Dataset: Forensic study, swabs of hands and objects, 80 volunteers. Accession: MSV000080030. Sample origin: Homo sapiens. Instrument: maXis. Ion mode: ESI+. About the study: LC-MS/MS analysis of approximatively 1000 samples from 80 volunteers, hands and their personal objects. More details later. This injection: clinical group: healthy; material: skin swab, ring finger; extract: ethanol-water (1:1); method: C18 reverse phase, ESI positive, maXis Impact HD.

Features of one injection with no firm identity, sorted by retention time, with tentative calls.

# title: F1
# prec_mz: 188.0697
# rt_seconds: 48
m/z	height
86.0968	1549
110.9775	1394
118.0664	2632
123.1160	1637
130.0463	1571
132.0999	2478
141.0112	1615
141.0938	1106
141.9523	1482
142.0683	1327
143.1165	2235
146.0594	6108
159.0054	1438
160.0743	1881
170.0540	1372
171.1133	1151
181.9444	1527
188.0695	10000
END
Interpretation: The ion is C11H10NO2+.

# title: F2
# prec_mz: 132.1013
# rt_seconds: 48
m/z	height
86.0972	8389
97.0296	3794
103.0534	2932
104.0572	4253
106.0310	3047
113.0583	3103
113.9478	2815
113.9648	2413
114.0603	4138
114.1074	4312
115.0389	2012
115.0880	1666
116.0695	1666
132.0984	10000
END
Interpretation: Low-mass fragments fit 116.0695 C5H10NO2+, 86.0972 C5H12N+. No confident formula. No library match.

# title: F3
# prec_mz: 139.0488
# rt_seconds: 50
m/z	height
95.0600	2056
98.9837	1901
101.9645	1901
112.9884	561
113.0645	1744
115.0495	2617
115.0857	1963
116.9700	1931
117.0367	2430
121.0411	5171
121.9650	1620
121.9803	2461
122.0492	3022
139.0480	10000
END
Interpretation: Precursor loses CO2 to 95.0600. Low-mass fragments fit 115.0495 C4H7N2O2+, 95.0600 C5H7N2+. No confident formula. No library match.

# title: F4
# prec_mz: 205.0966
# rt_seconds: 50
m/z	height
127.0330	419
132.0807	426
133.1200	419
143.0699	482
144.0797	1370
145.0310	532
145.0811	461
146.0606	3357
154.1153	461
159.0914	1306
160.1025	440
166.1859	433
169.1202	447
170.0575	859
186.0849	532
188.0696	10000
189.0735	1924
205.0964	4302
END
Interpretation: Likely Tryptophan, NC(Cc1c[nH]c2ccccc12)C(=O)O (C11H12N2O2, [M+H]+). Class: Indoles and derivatives. A better scan would help confirm this.
Structure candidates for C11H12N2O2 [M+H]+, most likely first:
  Tryptophan, NC(Cc1c[nH]c2ccccc12)C(=O)O (0.87)
  other (0.13)
Peak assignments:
  205.0964: C11H13N2O2+ (precursor)
  188.0696: C11H10NO2+
  159.0914: C10H11N2+ tryptophan immonium
  146.0606: C9H8NO+
  144.0797: C10H10N+
  132.0807: C9H10N+ (piece *Cc1c[nH]c2ccccc12)

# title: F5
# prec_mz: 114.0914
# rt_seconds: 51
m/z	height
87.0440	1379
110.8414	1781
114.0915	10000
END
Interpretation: Tentative composition C6H12NO+. A better scan would help confirm this.

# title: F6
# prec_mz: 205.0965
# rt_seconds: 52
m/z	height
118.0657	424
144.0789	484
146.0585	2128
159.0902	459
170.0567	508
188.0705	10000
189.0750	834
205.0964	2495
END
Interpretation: Likely Tryptophan, NC(Cc1c[nH]c2ccccc12)C(=O)O (C11H12N2O2, [M+H]+). Class: Indoles and derivatives. A better scan would help confirm this.
Structure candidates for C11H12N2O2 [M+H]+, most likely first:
  Tryptophan, NC(Cc1c[nH]c2ccccc12)C(=O)O (0.87)
  other (0.13)
Peak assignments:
  205.0964: C11H13N2O2+ (precursor)
  188.0705: C11H10NO2+
  159.0902: C10H11N2+ tryptophan immonium
  146.0585: C9H8NO+
  118.0657: C8H8N+ (piece *c1c[nH]c2ccccc12)

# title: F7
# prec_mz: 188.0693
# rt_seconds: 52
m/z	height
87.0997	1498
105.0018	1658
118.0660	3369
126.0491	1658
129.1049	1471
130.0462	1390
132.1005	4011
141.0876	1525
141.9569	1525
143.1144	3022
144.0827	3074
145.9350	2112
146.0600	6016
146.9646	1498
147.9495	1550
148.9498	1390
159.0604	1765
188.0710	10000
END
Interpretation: Tentative composition C11H10NO2+. Much of the strong signal is not assigned to this ion.

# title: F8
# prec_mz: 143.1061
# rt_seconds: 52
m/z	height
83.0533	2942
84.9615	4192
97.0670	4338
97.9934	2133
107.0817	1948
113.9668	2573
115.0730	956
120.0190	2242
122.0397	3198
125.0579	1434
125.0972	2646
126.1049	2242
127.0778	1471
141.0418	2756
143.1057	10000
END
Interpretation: Likely formula C8H14O2 ([M+H]+, ion C8H15O2+). Much of the strong signal is not assigned to this ion.
